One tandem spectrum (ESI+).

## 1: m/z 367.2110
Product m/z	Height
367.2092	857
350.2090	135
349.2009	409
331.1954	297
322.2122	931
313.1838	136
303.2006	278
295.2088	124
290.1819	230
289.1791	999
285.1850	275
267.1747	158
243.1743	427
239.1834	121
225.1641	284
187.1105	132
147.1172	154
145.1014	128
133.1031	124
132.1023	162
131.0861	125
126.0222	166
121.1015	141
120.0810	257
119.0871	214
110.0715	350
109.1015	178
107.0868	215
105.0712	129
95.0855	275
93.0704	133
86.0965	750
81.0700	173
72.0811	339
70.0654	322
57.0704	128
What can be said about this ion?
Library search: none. No formula scored well. Precursor loses H2O to 349.2009. By mass alone: 147.1172 C11H15+, 145.1014 C11H13+, 132.1023 C6H14NO2+, 131.0861 C10H11+, 121.1015 C9H13+, 120.0810 C8H10N+, 109.1015 C8H13+, 95.0855 C7H11+, 93.0704 C7H9+, 86.0965 C5H12N+, 81.0700 C6H9+, 72.0811 C4H10N+, 70.0654 C4H8N+, 57.0704 C4H9+. Often a marker: 120.0810 (phenylalanine immonium), 86.0965 (leucine or isoleucine immonium), 70.0654 (proline immonium); isomers are possible. Elutes at 2.9 min.

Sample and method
Species: Mus musculus
MS platform: Q-Exactive
Preparation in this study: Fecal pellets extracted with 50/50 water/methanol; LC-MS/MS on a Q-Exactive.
Sample: medium: high-fat diet; material: feces; cage: 2; genotype: LDLR knockout; setting: In chamber; treatment: intermittent hypoxia (IHH); dose: 8 weeks; time: collection 2; latitude and longitude as deposited: 32.84 N, 117.26 W; extract: 50/50 water/methanol
Project: Mouse Fecal Metabolites
Repository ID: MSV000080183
